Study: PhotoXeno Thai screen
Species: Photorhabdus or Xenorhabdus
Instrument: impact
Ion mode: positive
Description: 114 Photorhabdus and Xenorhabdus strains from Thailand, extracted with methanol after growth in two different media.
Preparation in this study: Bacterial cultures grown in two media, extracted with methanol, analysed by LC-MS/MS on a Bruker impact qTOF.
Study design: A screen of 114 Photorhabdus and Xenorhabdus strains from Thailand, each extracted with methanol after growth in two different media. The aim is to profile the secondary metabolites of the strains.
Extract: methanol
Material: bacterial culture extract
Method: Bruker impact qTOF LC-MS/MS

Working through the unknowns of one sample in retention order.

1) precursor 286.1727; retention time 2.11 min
strong (>30%): 116.070
medium (5-30%): 110.070 113.106 129.102 141.102 143.118 146.059 173.092 174.054 187.108 193.097
weak (<5%): 95.059 98.059 105.031 117.073 118.084 120.080 128.049 183.146 192.088 221.092 240.134
Result: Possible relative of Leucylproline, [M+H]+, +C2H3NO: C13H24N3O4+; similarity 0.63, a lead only. Ranked ion formulas (unconfirmed): C13H24N3O4+ 0.12. Small ions: 116.070 C5H10NO2+, 113.106 C6H13N2+.

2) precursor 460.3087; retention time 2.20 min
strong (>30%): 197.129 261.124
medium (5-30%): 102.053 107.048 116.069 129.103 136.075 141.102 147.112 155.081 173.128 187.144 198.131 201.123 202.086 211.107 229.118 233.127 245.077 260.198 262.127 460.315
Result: Small ions: 116.069 C5H10NO2+, 102.053 C4H8NO2+.

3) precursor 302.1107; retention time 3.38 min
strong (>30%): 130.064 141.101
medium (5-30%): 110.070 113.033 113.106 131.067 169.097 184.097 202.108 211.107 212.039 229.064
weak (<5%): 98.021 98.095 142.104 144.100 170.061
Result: Ranked ion formulas (unconfirmed): C15H16N3O4+ 0.61. If right, neutral C15H15N3O4, [M+H]+. Under C15H16N3O4+: peaks explained: 170.061 C11H8NO+, 130.064 C9H8N+, 113.033 C4H5N2O2+, 110.070 C5H8N3+.

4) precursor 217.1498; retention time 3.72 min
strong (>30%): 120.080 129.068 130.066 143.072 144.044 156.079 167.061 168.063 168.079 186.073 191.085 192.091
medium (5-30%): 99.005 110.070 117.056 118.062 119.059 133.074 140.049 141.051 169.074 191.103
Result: No confident match or formula.

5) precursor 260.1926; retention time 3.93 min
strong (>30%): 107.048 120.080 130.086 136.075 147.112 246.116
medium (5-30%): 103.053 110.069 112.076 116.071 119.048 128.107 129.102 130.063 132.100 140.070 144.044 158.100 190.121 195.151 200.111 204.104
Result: No annotation.

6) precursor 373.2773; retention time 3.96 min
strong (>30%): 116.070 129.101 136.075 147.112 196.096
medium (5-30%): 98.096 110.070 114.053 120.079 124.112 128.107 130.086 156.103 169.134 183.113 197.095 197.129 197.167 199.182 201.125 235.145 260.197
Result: Small ions: 169.134 C9H17N2O+, 116.070 C5H10NO2+, 98.096 C6H12N+.

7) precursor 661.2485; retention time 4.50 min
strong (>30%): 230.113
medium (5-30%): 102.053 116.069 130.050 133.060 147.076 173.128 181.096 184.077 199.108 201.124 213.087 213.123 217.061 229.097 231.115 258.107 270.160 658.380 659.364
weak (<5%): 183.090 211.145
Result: Small ions: 116.069 C5H10NO2+, 102.053 C4H8NO2+.

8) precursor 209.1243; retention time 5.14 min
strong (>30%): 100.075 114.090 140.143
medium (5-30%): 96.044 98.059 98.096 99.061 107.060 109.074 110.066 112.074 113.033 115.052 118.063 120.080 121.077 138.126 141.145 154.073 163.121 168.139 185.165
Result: Small ions: 140.143 C9H18N+, 98.096 C6H12N+.

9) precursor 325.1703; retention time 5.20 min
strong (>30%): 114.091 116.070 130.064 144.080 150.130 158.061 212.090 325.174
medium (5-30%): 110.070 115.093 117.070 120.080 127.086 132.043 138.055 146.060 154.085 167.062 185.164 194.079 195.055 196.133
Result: Small ions: 116.070 C5H10NO2+.

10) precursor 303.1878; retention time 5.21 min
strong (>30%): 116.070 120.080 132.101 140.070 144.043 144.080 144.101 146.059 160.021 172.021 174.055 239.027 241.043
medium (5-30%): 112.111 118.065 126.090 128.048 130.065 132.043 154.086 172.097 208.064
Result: Small ions: 116.070 C5H10NO2+, 112.111 C7H14N+.

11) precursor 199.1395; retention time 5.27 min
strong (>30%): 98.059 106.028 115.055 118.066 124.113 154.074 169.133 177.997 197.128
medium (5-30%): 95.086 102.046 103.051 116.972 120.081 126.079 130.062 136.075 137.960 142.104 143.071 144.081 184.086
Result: Small ions: 124.113 C8H14N+.

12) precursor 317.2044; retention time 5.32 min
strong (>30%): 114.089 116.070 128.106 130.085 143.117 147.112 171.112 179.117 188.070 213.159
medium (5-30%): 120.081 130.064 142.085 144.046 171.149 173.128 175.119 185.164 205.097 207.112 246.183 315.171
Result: Losses from the precursor: C5H8O4 to 185.164, C6H10O4 to 171.149. Small ions: 116.070 C5H10NO2+.

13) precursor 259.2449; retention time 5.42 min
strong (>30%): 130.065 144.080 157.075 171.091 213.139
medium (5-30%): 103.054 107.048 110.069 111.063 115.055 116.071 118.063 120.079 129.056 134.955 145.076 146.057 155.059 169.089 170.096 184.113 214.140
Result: Small ions: 103.054 C8H7+.

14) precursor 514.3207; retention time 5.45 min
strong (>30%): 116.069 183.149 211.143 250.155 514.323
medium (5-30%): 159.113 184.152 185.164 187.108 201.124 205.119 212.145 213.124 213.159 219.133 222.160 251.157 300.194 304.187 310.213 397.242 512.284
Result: Small ions: 116.069 C5H10NO2+.

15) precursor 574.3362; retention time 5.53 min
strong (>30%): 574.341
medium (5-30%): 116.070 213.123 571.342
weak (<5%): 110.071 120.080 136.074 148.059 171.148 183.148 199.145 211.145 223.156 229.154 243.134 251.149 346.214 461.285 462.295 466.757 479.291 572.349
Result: Small ions: 116.070 C5H10NO2+.

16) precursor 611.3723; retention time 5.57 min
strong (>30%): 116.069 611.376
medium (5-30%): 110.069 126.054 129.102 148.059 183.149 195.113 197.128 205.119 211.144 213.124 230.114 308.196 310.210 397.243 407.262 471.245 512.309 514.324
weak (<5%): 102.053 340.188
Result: Small ions: 116.069 C5H10NO2+, 102.053 C4H8NO2+.

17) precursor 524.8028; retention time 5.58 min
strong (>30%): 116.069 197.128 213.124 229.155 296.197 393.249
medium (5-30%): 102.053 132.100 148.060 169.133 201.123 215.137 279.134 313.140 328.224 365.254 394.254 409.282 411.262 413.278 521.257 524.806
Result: Small ions: 116.069 C5H10NO2+, 102.053 C4H8NO2+.

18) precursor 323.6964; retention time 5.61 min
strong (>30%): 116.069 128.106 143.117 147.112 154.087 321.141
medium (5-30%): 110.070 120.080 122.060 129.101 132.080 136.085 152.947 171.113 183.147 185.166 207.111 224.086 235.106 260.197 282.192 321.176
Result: Small ions: 116.069 C5H10NO2+.

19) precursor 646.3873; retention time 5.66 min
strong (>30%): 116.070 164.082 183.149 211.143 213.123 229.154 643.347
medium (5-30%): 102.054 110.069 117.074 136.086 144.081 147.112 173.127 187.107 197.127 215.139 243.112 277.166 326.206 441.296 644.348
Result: Small ions: 116.070 C5H10NO2+, 102.054 C4H8NO2+.

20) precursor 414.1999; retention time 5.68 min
strong (>30%): 116.070 [C5H10NO2+] 120.080 144.080 [C10H10N+]
medium (5-30%): 110.071 [C5H8N3+] 112.086 [C5H10N3+] 114.091 [C6H12NO+] 115.086 [C5H11N2O+] 121.082 130.065 [C9H8N+] 132.101 [C6H14NO2+] 142.086 [C7H12NO2+] 145.083 149.023 [C8H5O3+] 154.087 [C8H12NO2+] 171.148 [C9H19N2O+] 173.109 183.091 [C12H11N2+] 213.123 [C10H17N2O3+] 227.117 [C14H15N2O+] 233.160 312.177 321.142 [C16H21N2O5+ (C6H7N lost)]
Result: Ion formula probably C22H28N3O5+. Confidence 0.59.

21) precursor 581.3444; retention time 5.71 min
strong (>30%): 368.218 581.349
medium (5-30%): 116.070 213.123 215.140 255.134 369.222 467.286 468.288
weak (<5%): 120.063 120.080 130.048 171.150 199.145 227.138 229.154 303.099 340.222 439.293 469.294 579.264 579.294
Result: Small ions: 120.063 C4H10NO3+, 116.070 C5H10NO2+.

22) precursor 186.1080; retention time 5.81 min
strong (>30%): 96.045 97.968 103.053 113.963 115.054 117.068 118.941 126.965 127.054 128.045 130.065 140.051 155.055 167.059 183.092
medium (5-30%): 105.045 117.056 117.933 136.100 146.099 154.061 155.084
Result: No confident match or formula.
